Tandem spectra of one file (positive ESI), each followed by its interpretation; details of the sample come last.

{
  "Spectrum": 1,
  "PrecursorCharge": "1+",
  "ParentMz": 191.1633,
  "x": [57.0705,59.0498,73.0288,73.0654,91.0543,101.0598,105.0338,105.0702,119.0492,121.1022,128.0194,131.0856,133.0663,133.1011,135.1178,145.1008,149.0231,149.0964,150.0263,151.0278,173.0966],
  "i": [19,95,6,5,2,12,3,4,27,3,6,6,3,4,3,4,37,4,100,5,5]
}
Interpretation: Ion formula probably C10H23O3+. Much of the strong signal is not assigned to this ion. RT = 508 s

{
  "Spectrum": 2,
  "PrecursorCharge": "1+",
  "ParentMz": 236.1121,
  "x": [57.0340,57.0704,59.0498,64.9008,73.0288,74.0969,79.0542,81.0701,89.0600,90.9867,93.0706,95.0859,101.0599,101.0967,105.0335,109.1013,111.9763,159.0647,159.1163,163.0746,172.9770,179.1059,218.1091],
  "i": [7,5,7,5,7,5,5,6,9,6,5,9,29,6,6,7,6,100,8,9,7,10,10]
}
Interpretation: [M+NH4]+ of C9H14O6, probably triacetin, CC(=O)OCC(COC(C)=O)OC(C)=O. RT = 508 s.
Structure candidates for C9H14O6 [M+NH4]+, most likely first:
triacetin, CC(=O)OCC(COC(C)=O)OC(C)=O 70%
1,1-diacetyloxypropan-2-yl acetate, CC(=O)OC(C)C(OC(C)=O)OC(C)=O 6%
other 24%
Assigned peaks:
57.0340 C3H5O+
57.0704 C4H9+
59.0498 C3H7O+
73.0288 C3H5O2+
79.0542 C6H7+
81.0701 C6H9+
89.0600 C4H9O2+
93.0706 C7H9+
95.0859 C7H11+
101.0599 C5H9O2+
101.0967 C6H13O+
105.0335 C7H5O+
109.1013 C8H13+
159.0647 C7H11O4+ (loss of C2H7NO2)

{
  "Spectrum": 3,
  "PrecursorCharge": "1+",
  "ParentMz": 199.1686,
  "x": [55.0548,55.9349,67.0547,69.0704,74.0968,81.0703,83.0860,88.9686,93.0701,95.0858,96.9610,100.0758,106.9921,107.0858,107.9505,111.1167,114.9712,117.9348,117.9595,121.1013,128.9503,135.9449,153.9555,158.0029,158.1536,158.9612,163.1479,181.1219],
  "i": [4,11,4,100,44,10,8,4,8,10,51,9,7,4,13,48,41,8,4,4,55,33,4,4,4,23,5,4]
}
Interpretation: Ion C12H23O2+, likely [M+H]+ of C12H22O2; structure open. Much of the strong signal is not assigned to this ion. RT = 510 s

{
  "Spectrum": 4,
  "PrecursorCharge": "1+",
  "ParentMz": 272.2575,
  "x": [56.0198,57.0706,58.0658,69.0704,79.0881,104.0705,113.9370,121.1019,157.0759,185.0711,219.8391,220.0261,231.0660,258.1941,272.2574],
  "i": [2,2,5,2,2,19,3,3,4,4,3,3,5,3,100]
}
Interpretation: Ion C16H34NO2+, likely [M+H]+ of C16H33NO2; structure open. Likely class: Carboxylic acids and derivatives. RT = 511 s.
Structure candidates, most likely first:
2-(Dodecyldimethylammonio)acetate, CCCCCCCCCCCC[N+](C)(C)CC(=O)[O-] as [M+H]+ 30%
Dodecyl methacrylate, C=C(C)C(=O)OCCCCCCCCCCCC as [M+NH4]+ 6%
other 64%
Assigned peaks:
57.0706 C4H9+
58.0658 C3H8N+
69.0704 C5H9+
104.0705 C4H10NO2+
121.1019 C9H13+
272.2574 C16H34NO2+ (precursor)

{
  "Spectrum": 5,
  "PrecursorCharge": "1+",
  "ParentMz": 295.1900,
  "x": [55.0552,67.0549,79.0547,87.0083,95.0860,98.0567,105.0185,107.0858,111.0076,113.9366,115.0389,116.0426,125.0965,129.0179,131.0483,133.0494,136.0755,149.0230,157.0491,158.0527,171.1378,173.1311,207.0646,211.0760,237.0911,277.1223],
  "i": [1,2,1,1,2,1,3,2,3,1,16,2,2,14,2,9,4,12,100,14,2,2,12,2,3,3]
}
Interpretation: Ion C17H27O4+, likely [M+H]+ of C17H26O4; structure open. RT = 512 s.
Assigned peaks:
115.0389 C5H7O3+
129.0179 C5H5O4+
133.0494 C5H9O4+
149.0230 C8H5O3+
157.0491 C7H9O4+

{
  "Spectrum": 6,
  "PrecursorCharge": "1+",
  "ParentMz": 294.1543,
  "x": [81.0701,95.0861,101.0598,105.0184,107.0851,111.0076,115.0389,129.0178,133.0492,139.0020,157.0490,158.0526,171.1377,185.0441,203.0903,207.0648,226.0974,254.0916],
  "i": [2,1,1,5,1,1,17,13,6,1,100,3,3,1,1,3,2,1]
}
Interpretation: [M+NH4]+ of C12H20O7, probably Triethyl citrate, CCOC(=O)CC(O)(CC(=O)OCC)C(=O)OCC. RT = 513 s.
Structure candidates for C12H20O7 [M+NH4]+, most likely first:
Triethyl citrate, CCOC(=O)CC(O)(CC(=O)OCC)C(=O)OCC 88%
other 12%
Assigned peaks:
105.0184 C3H5O4+
115.0389 C5H7O3+
129.0178 C5H5O4+
133.0492 C5H9O4+
157.0490 C7H9O4+

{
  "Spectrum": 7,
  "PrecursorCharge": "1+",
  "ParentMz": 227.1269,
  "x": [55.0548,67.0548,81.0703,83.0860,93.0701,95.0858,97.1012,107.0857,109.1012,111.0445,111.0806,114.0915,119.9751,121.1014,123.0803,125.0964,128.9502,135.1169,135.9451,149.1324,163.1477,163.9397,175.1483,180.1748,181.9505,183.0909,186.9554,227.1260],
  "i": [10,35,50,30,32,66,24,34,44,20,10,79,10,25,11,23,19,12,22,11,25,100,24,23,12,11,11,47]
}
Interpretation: Ion formula probably C12H19O4+. RT = 513 s.
Assigned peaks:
55.0548 C4H7+
67.0548 C5H7+
81.0703 C6H9+
83.0860 C6H11+
93.0701 C7H9+
95.0858 C7H11+
97.1012 C7H13+
107.0857 C8H11+
109.1012 C8H13+
111.0445 C6H7O2+
111.0806 C7H11O+
121.1014 C9H13+
123.0803 C8H11O+
125.0964 C8H13O+
135.1169 C10H15+ (loss of C2H4O4)
149.1324 C11H17+ (loss of CH2O4)
227.1260 C12H19O4+ (precursor)

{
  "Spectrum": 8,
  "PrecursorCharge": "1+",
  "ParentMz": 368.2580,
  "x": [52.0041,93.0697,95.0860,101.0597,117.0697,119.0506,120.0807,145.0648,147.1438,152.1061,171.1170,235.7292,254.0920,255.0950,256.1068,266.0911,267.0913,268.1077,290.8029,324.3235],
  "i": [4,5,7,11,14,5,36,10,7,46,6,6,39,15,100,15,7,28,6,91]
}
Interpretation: Low-mass fragments fit 171.1170 C13H15+, 120.0807 C8H10N+, 117.0697 C9H9+, 101.0597 C5H9O2+, 95.0860 C7H11+, 93.0697 C7H9+. Commonly read as 120.0807 (phenylalanine immonium), though other structures fit. RT = 514 s

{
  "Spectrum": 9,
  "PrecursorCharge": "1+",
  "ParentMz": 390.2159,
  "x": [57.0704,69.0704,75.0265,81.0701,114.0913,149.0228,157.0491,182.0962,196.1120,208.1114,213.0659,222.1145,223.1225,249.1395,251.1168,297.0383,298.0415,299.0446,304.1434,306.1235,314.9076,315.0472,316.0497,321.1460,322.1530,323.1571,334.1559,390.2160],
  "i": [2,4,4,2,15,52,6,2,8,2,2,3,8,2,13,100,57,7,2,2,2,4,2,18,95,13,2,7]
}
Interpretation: Ion C24H28N3O2+, likely [M+H]+ of C24H27N3O2; structure open. RT = 515 s

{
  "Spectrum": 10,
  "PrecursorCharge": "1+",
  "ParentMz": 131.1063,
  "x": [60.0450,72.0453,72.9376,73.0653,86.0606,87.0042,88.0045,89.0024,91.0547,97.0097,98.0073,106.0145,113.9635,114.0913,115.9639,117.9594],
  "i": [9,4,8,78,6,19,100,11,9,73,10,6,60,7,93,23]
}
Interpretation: Ion C7H15O2+, likely [M+H]+ of C7H14O2; structure open. Much of the strong signal is not assigned to this ion. RT = 516 s

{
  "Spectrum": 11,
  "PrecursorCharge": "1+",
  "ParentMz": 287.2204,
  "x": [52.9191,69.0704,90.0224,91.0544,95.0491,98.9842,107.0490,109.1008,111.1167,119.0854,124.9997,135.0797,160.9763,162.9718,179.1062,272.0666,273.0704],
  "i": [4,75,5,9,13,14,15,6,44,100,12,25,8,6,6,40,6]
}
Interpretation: [M+H]+ of C16H30O4, probably 2,2,4-Trimethyl-1,3-pentadienol diisobutyrate, CC(C)C(=O)OCC(C)(C)C(OC(=O)C(C)C)C(C)C. RT = 517 s.
Structure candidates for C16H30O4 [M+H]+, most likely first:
2,2,4-Trimethyl-1,3-pentadienol diisobutyrate, CC(C)C(=O)OCC(C)(C)C(OC(=O)C(C)C)C(C)C 79%
other 21%
Assigned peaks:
69.0704 C5H9+
91.0544 C7H7+
95.0491 C6H7O+
107.0490 C7H7O+
109.1008 C8H13+
111.1167 C8H15+
119.0854 C9H11+
135.0797 C9H11O+

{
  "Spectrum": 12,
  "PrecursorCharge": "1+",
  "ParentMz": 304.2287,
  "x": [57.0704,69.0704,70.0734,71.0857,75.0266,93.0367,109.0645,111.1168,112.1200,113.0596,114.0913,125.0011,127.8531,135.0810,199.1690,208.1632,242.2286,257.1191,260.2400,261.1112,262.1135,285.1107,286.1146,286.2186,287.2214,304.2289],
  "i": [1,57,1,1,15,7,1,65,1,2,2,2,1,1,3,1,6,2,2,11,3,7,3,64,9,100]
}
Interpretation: Mass differences fit H2O to 286.2186. Low-mass fragments fit 111.1168 C8H15+, 69.0704 C5H9+. Formula candidates: C16H34NO2S+ (score 0.31, explains 65%). RT = 518 s

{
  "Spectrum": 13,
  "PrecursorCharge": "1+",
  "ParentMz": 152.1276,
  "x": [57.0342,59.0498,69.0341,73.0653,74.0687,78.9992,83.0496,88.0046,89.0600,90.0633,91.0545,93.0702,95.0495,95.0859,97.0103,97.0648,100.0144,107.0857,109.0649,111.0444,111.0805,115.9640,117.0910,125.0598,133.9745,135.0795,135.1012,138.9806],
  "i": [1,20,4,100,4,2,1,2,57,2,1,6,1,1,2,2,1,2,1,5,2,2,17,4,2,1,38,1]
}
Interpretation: Tentatively 2-(2-Ethoxyethoxy)ethanol, CCOCCOCCO or a related isomer (C6H14O3, [M+NH4]+). RT = 518 s.
Structure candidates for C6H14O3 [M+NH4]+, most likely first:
2-(2-Ethoxyethoxy)ethanol, CCOCCOCCO 50%
other 50%
Assigned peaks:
59.0498 C3H7O+ (loss of C3H11NO2)
69.0341 C4H5O+ (loss of C2H13NO2)
73.0653 C4H9O+ (loss of C2H9NO2)
89.0600 C4H9O2+ (loss of C2H9NO)
117.0910 C6H13O2+ (loss of H2O + NH3)
135.1012 C6H15O3+ (loss of NH3)

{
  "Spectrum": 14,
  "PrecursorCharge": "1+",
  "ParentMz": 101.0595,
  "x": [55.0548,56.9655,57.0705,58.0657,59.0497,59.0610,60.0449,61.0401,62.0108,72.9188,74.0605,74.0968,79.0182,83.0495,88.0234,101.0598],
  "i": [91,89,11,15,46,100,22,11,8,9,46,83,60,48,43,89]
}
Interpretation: Ion C5H9O2+, likely [M+H]+ of C5H8O2; structure open. Much of the strong signal is not assigned to this ion. RT = 518 s

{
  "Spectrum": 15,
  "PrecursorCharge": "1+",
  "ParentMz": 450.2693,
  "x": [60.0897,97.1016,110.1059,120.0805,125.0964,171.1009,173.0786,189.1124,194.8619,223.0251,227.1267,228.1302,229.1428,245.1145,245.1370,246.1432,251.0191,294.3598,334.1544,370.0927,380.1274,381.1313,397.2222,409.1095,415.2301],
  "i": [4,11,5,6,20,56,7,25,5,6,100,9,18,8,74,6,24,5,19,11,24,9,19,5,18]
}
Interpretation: Ion formula probably C21H40NO9+. RT = 519 s.
Assigned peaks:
97.1016 C7H13+
125.0964 C8H13O+
171.1009 C9H15O3+
189.1124 C9H17O4+
227.1267 C12H19O4+
229.1428 C12H21O4+
245.1370 C12H21O5+
397.2222 C21H33O7+ (loss of 2 H2O + NH3)
415.2301 C21H35O8+ (loss of H2O + NH3)

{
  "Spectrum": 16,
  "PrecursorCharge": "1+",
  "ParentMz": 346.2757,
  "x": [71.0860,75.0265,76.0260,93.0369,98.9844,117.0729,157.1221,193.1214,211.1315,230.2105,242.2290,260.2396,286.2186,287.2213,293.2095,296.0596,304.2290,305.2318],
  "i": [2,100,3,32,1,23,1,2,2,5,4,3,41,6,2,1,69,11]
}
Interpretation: Mass differences fit C3H6 to 304.2290. Formula candidates: C19H40NO2S+ (score 0.19, explains 72%). RT = 520 s

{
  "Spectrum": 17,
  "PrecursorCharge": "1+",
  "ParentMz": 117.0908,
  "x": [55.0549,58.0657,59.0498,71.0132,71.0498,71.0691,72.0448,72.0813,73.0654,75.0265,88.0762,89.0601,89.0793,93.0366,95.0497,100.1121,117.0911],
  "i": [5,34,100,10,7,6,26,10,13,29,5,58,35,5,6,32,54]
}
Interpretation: Ion formula probably C6H13O2+. RT = 520 s.
Assigned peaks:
55.0549 C4H7+ (loss of C2H6O2)
59.0498 C3H7O+ (loss of C3H6O)
71.0498 C4H7O+ (loss of C2H6O)
73.0654 C4H9O+ (loss of C2H4O)
89.0601 C4H9O2+ (loss of C2H4)
117.0911 C6H13O2+ (precursor)

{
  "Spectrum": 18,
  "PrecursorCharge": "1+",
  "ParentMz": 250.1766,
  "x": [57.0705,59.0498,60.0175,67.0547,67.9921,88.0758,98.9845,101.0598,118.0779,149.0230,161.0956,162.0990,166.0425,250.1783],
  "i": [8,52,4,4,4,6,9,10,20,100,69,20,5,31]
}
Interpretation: Composition C13H25NNaO2+; not identified further. Another ion of the same compound would help confirm this. Much of the strong signal is not assigned to this ion. RT = 520 s

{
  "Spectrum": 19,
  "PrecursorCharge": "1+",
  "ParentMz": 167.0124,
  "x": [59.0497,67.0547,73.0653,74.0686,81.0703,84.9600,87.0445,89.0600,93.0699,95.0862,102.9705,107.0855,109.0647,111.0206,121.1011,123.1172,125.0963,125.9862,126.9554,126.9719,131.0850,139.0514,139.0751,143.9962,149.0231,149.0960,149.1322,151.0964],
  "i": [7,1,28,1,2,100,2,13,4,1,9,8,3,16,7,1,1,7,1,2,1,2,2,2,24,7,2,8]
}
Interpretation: Low-mass fragments fit 59.0497 C3H7O+. RT = 520 s

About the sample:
The study covers: Bacteria, Fungi
Mass spectrometer: Q Exactive Plus
Study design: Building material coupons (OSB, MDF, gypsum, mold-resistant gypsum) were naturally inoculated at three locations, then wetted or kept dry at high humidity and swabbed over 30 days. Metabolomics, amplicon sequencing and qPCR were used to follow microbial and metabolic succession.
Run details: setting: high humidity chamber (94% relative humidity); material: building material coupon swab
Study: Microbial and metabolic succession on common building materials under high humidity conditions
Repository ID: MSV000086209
